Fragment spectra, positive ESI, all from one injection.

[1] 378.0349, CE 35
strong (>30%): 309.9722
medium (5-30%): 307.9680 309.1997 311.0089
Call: Reads as inorganic or metal-containing ion. A better scan would help confirm this. RT 2157 s.

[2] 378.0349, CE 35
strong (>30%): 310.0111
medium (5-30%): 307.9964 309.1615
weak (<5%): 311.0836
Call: Reads as inorganic or metal-containing ion. A better scan would help confirm this. RT 2161 s.

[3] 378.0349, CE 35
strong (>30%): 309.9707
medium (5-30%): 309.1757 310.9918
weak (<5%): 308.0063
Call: Reads as inorganic or metal-containing ion. A better scan would help confirm this. RT 2146 s.

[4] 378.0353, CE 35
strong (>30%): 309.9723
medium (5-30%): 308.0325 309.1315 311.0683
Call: Reads as inorganic or metal-containing ion. A better scan would help confirm this. RT 2167 s.

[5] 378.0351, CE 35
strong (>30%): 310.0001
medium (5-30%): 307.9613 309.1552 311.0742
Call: Reads as inorganic or metal-containing ion. A better scan would help confirm this. RT 2155 s.

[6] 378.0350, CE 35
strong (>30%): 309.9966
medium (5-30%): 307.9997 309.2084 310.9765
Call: Reads as inorganic or metal-containing ion. A better scan would help confirm this. RT 2150 s.

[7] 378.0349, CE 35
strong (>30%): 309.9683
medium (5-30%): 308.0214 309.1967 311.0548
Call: Reads as inorganic or metal-containing ion. A better scan would help confirm this. RT 2163 s.

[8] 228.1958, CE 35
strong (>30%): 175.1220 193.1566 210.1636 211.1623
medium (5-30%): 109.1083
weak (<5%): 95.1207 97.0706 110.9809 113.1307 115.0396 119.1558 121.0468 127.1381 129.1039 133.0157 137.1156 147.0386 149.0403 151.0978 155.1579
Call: Ion formula probably C13H26NO2+. A better scan would help confirm this. Much of the strong signal is not assigned to this ion. RT 2147 s.

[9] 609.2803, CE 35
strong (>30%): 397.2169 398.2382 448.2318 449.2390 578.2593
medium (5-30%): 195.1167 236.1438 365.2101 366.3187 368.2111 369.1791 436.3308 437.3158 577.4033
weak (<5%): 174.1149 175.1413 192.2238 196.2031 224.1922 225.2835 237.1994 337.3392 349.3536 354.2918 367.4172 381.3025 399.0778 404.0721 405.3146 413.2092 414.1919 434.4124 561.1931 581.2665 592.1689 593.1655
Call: [M+H]+ of C33H40N2O9; a weak lead is Reserpine, COC(=O)C1C2CC3c4[nH]c5cc(OC)ccc5c4CCN3CC2CC(OC(=O)c2cc(OC)c(OC)c(OC)c2)C1OC or something close to it. RT 2160 s.
Candidates for C33H40N2O9 [M+H]+, with the chance of each: Reserpine, COC(=O)C1C2CC3c4[nH]c5cc(OC)ccc5c4CCN3CC2CC(OC(=O)c2cc(OC)c(OC)c(OC)c2)C1OC, p=32% | Methoserpidine, COC(=O)C1C2CC3c4[nH]c5ccc(OC)cc5c4CCN3CC2CC(OC(=O)c2cc(OC)c(OC)c(OC)c2)C1OC, p=5% | something else, p=63%
Annotated peaks: 195.1167: C15H15+ | 236.1438: C17H18N+ | 369.1791: C21H25N2O4+ | 448.2318: C24H34NO7+

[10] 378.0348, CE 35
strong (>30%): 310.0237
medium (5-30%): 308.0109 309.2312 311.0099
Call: Reads as inorganic or metal-containing ion. A better scan would help confirm this. RT 2154 s.

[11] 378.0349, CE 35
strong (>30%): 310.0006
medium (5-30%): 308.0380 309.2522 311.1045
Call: Reads as inorganic or metal-containing ion. A better scan would help confirm this. RT 2165 s.

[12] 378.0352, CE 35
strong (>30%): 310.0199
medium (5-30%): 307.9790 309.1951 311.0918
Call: Reads as inorganic or metal-containing ion. A better scan would help confirm this. RT 2152 s.

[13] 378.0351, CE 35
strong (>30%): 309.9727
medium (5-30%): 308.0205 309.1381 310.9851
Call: Reads as inorganic or metal-containing ion. RT 2148 s.

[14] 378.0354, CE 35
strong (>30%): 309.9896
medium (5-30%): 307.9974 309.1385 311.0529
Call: Reads as inorganic or metal-containing ion. A better scan would help confirm this. RT 2169 s.

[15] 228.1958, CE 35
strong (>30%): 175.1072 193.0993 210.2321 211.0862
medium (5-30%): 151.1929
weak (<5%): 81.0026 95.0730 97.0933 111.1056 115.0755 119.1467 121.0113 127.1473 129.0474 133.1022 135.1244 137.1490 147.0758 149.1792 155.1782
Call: Ion formula probably C13H26NO2+. A better scan would help confirm this. Much of the strong signal is not assigned to this ion. RT 2145 s.

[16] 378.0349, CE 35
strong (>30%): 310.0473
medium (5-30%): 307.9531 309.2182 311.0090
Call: Reads as inorganic or metal-containing ion. A better scan would help confirm this. RT 2159 s.

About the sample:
Listed for the study as a whole: Jatropha curcas, blank sample
MS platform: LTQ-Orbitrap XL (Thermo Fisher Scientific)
This injection: organism: Jatropha curcas; isolate: KDRI2022_SE15_JC0004; dev stage: stage 4; tissue: fruit
Study: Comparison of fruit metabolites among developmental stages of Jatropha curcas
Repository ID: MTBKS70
